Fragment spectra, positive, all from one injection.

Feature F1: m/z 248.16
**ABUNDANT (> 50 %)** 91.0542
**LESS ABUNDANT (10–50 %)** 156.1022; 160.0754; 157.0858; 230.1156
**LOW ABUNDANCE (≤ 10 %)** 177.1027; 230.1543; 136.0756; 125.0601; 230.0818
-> Fragments with one fitting formula: 157.0858 C8H13O3+, 156.1022 C8H14NO2+. tR 2.8 min.

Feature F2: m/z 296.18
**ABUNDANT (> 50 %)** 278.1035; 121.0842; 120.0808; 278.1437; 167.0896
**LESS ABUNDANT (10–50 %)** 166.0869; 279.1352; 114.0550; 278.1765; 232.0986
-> Fragments with one fitting formula: 120.0808 C8H10N+. tR 2.9 min.

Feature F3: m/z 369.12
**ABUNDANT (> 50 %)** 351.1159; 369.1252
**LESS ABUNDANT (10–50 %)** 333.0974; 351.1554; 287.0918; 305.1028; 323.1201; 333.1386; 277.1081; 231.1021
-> Unknown. tR 2.9 min.

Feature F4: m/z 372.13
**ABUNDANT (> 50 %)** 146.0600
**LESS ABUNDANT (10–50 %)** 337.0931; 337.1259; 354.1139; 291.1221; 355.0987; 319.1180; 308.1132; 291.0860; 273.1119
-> No confident match or formula. tR 2.9 min.

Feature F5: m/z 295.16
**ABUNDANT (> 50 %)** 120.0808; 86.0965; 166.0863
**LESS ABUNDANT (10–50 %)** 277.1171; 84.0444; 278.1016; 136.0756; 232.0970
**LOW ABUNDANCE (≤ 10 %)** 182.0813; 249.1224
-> Fragments with one fitting formula: 120.0808 C8H10N+, 86.0965 C5H12N+, 84.0444 C4H6NO+. tR 2.9 min.

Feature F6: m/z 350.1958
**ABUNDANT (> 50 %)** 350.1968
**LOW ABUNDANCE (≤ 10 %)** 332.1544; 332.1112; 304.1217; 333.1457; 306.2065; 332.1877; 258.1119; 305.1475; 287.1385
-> Likely metal adduct ion. Estimated probability 0.60. tR 2.9 min.

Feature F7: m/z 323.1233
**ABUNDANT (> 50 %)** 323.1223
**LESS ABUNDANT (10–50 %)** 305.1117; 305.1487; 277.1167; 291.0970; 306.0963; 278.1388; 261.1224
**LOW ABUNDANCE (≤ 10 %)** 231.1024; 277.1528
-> No annotation. tR 3.0 min.

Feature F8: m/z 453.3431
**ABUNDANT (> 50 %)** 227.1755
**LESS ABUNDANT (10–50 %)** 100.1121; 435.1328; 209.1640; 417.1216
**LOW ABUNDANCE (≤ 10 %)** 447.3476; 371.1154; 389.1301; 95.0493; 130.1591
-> The ion at 227.1755 would be the monomer if this is a proton-bound dimer. Fragments with one fitting formula: 100.1121 C6H14N+. tR 3.1 min.

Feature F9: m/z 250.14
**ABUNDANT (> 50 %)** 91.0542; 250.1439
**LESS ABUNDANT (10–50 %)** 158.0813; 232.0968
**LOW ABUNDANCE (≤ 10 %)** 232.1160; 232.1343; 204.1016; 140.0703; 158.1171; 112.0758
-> Fragments with one fitting formula: 158.0813 C7H12NO3+. tR 3.1 min.

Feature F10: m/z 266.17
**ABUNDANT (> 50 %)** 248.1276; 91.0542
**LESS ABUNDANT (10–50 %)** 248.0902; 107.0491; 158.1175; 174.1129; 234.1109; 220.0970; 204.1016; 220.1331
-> Fragments with one fitting formula: 174.1129 C8H16NO3+, 158.1175 C8H16NO2+, 91.0542 C7H7+. tR 3.1 min.

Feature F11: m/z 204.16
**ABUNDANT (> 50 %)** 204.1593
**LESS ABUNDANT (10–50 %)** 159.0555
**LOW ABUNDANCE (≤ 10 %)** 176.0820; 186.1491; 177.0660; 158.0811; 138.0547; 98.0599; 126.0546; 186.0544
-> No annotation. tR 3.2 min.

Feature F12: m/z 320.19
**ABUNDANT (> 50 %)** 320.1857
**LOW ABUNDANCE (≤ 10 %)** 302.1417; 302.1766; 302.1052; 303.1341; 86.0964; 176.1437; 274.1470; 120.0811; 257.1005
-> Fragments with one fitting formula: 120.0811 C8H10N+, 86.0964 C5H12N+. tR 3.3 min.

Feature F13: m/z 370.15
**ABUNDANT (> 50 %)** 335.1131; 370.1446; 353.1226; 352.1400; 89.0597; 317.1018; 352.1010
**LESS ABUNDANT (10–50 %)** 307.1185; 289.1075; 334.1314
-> Fragments with one fitting formula: 89.0597 C4H9O2+. tR 3.4 min.

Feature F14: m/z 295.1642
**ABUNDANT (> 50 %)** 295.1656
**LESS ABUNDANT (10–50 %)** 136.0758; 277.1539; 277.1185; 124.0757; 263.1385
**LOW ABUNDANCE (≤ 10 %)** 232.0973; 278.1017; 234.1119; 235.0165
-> Fragments with one fitting formula: 136.0758 C8H10NO+, 124.0757 C7H10NO+. tR 3.4 min.

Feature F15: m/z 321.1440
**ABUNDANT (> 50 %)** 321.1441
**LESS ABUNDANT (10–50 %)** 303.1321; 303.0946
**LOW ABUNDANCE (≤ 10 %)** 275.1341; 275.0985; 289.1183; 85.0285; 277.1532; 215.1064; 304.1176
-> Fragments with one fitting formula: 85.0285 C4H5O2+. tR 3.4 min.

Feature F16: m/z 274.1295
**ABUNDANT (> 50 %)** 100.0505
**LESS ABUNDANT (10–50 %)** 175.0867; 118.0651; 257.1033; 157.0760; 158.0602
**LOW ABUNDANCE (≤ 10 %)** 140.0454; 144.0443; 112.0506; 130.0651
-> Fragments with one fitting formula: 157.0760 C10H9N2+, 140.0454 C5H6N3O2+, 100.0505 C3H6N3O+. tR 3.4 min.

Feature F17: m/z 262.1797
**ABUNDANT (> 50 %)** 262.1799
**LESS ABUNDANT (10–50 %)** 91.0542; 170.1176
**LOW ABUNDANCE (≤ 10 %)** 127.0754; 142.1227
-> Fragments with one fitting formula: 170.1176 C9H16NO2+, 127.0754 C7H11O2+, 91.0542 C7H7+. tR 3.5 min.

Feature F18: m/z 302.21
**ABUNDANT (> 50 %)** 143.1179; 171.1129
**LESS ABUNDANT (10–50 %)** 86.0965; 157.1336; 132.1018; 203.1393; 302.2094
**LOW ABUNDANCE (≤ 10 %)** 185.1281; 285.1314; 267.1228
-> Fragments with one fitting formula: 132.1018 C6H14NO2+, 86.0965 C5H12N+. tR 3.5 min.

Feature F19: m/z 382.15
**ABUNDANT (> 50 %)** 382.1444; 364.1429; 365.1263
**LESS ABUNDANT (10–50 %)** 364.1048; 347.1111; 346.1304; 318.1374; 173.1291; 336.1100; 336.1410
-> Not annotated. tR 3.5 min.

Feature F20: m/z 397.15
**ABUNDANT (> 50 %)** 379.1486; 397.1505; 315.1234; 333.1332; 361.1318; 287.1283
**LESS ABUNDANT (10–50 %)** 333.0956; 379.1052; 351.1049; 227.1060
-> Unknown. tR 3.6 min.

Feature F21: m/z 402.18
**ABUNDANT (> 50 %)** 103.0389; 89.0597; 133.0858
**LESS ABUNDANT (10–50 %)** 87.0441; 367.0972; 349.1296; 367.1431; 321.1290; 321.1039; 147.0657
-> Fragments with one fitting formula: 103.0389 C4H7O3+, 89.0597 C4H9O2+, 87.0441 C4H7O2+. tR 3.7 min.

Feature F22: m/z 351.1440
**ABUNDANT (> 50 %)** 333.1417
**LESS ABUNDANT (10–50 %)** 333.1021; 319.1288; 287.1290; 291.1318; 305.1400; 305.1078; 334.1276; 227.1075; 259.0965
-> Unassigned. tR 3.7 min.

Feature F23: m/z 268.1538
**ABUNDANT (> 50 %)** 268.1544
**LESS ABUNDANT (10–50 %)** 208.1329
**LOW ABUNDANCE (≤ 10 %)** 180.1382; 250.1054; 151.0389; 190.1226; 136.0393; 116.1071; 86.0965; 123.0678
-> Fragments with one fitting formula: 116.1071 C6H14NO+, 86.0965 C5H12N+. tR 3.7 min.

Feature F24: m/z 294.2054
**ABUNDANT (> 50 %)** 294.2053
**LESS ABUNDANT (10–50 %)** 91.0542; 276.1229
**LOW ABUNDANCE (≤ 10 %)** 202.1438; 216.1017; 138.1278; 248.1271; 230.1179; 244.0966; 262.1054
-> Fragments with one fitting formula: 138.1278 C9H16N+, 91.0542 C7H7+. tR 3.7 min.

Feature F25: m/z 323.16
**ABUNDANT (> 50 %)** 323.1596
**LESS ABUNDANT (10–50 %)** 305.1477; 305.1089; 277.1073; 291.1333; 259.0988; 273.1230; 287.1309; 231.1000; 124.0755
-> Not annotated. tR 3.8 min.

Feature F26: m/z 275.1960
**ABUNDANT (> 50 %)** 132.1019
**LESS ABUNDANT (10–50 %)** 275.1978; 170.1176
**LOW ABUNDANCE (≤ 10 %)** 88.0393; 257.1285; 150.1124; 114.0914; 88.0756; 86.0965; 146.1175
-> Fragments with one fitting formula: 150.1124 C6H16NO3+, 132.1019 C6H14NO2+, 114.0914 C6H12NO+, 88.0393 C3H6NO2+. tR 3.8 min.

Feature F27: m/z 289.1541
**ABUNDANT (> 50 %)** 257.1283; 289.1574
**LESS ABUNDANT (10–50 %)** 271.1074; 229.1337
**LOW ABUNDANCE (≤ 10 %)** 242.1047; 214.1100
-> Unknown. tR 3.8 min.

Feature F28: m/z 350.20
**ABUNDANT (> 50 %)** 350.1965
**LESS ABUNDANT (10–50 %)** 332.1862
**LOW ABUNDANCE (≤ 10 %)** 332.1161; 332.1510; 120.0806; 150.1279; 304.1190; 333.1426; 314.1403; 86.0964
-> Reads as calcium adduct ion (CaC15H35N2O2Cl+). Estimated probability 0.52. tR 3.8 min.

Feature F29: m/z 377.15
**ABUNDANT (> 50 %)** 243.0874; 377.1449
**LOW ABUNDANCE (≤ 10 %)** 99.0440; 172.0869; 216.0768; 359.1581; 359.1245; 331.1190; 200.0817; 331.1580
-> Fragments with one fitting formula: 172.0869 C10H10N3+, 99.0440 C5H7O2+. tR 3.9 min.

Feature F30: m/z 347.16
**ABUNDANT (> 50 %)** 315.1331; 347.1618
**LESS ABUNDANT (10–50 %)** 241.0969; 329.1105
**LOW ABUNDANCE (≤ 10 %)** 329.1478; 289.1252; 283.1035; 287.1376; 301.1109; 242.1051
-> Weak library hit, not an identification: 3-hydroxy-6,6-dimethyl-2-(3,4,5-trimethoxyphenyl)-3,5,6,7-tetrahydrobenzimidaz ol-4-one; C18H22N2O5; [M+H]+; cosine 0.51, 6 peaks. tR 3.9 min.

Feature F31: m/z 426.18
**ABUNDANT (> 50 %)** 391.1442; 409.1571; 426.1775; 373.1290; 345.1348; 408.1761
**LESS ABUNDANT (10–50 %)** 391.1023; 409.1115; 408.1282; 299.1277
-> Unassigned. tR 4.0 min.

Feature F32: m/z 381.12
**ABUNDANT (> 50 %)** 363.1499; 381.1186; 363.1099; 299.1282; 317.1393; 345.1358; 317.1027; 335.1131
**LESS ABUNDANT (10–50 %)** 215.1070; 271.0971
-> Not annotated. tR 4.0 min.

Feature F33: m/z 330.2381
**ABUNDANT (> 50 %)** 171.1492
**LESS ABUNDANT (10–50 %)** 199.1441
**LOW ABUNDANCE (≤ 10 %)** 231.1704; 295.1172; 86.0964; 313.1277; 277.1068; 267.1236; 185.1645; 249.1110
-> Fragments with one fitting formula: 171.1492 C9H19N2O+, 86.0964 C5H12N+. tR 4.0 min.

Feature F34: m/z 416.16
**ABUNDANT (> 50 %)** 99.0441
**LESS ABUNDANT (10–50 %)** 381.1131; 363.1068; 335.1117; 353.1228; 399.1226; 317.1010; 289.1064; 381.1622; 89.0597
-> Fragments with one fitting formula: 99.0441 C5H7O2+, 89.0597 C4H9O2+. tR 4.0 min.

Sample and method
Source given for the study: environmental samples
Acquired on: Q Exactive
Preparation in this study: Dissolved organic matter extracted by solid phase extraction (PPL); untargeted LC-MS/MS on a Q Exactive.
Setting: coral reef incubation experiment
Material: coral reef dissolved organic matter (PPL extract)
Extract: solid phase extraction PPL
Data set: Coral reef DOM - REACTOME Hawaii 2017
Keywords: Coral, Incubation, Marine DOM
